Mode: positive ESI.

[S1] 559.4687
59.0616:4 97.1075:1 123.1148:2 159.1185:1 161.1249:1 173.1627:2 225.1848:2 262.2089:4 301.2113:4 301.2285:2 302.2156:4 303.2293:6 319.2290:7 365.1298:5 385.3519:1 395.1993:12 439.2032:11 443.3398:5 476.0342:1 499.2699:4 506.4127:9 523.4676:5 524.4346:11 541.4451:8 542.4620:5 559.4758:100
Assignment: Precursor loses H2O + NH3 to 524.4346. Fragments with one fitting formula: 59.0616 C2H7N2+. Retention 141 s.

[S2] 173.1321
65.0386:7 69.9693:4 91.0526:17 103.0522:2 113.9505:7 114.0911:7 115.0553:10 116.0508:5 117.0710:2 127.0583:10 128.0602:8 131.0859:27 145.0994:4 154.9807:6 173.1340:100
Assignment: Precursor loses C3H6 to 131.0859. Ion formula probably C13H17+. Possibly formed in the source. Retention 186 s.

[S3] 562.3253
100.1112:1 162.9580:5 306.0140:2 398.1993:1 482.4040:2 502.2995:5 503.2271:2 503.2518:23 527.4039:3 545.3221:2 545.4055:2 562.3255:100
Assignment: Precursor loses C3H9N to 503.2518. Fragments with one fitting formula: 100.1112 C6H14N+. Retention 139 s.

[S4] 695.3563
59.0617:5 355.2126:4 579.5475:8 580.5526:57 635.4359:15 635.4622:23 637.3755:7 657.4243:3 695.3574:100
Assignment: Ion formula probably C35H57N2O8P2+. Another ion of the same compound would help confirm this. Retention 185 s.

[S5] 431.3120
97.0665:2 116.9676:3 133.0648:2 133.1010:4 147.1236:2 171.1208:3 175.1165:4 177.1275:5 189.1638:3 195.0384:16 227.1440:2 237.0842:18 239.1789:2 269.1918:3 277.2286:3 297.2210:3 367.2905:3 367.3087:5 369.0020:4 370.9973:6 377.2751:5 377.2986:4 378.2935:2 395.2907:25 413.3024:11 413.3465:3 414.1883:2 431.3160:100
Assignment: Precursor loses H2O to 413.3024, 2 H2O to 395.2907. Ion formula probably C27H43O4+. A better scan would help confirm this. Retention 44 s.

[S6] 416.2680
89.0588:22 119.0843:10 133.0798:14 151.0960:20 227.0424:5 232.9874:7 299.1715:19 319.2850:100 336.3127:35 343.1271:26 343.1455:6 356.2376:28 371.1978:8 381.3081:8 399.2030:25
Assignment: Precursor loses SO3 to 336.3127. Fragments with one fitting formula: 89.0588 C4H9O2+. Often a marker: 89.0588 (polyethylene glycol unit); isomers are possible. Retention 60 s.

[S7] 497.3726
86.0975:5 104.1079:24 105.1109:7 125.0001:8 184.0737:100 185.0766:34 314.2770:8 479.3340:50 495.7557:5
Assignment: Fragments with one fitting formula: 104.1079 C5H14NO+, 86.0975 C5H12N+. Often a marker: 104.1079 (choline); isomers are possible. Retention 102 s.

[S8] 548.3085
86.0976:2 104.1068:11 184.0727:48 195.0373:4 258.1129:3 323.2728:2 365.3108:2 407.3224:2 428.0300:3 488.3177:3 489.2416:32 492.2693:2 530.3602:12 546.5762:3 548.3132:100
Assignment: Fragments with one fitting formula: 104.1068 C5H14NO+, 86.0976 C5H12N+. Often a marker: 104.1068 (choline); isomers are possible. Retention 115 s.

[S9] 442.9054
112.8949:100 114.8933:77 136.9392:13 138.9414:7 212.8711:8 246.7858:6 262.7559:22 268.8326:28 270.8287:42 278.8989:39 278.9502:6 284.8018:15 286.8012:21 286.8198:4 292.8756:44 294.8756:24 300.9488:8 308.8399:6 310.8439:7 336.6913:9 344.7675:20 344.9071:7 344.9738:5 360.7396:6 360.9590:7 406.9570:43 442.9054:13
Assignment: Likely inorganic or metal-containing ion. Retention 24 s.

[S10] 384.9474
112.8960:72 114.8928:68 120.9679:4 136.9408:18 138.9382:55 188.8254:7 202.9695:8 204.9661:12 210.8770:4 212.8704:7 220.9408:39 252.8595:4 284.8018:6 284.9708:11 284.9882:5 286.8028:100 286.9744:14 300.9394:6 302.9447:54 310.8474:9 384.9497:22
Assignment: Likely inorganic or metal-containing ion. Retention 24 s.

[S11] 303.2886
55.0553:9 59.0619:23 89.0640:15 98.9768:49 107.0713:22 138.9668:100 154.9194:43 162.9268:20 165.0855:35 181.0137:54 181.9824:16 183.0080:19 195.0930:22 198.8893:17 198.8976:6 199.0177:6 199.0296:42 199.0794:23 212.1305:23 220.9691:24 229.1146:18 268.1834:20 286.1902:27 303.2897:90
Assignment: Fragments with one fitting formula: 107.0713 C4H11O3+, 55.0553 C4H7+. Retention 178 s.

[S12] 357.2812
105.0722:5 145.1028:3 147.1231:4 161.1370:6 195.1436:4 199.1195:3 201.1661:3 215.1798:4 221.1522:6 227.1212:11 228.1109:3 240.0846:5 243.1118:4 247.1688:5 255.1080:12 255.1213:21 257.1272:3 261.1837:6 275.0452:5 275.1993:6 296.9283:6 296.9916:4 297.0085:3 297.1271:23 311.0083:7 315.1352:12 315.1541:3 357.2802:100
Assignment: No annotation. Retention 38 s.

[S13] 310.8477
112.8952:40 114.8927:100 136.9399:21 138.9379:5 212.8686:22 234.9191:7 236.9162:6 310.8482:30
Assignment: Likely inorganic or metal-containing ion. Retention 23 s.

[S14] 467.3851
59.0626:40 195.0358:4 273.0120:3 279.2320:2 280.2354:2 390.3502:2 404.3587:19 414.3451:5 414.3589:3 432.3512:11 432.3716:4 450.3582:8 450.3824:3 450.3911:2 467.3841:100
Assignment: Precursor loses NH3 to 450.3582, H2O + NH3 to 432.3512. Retention 123 s.

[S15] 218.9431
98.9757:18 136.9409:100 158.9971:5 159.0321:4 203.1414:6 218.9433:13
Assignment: Likely inorganic or metal-containing ion. Retention 31 s.

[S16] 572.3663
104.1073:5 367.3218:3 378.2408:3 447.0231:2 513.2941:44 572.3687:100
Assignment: Precursor loses C3H9N to 513.2941. Ion C28H56NNaO7P+, likely [M+Na]+ of C28H56NO7P; structure open. Retention 156 s.

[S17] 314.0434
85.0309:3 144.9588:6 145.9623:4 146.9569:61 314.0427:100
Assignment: Likely inorganic or metal-containing ion. Retention 28 s.

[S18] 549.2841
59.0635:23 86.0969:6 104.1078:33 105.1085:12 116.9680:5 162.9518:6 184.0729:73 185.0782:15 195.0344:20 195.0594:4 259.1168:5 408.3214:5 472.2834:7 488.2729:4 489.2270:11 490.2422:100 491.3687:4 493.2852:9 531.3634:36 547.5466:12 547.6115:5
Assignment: Fragments with one fitting formula: 104.1078 C5H14NO+, 86.0969 C5H12N+. Often a marker: 104.1078 (choline); isomers are possible. Retention 124 s.

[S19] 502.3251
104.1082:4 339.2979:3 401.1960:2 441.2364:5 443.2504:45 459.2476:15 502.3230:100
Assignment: Ion formula probably C23H44N5O7+. This spectrum alone may not be enough to confirm it. Retention 119 s.

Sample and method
Sample origin: Homo sapiens
Treatment: electroconvulsive therapy
Method: QTOF positive mode
Clinical group: treatment-resistant depression
Material: blood plasma
Time: about 3 weeks, before tenth ECT
Dataset: Metabolomics Workbench ST000775 - GNPS - Michigan Biomarkers for Refractory Depression (Bluebird) metabolomics pilot study
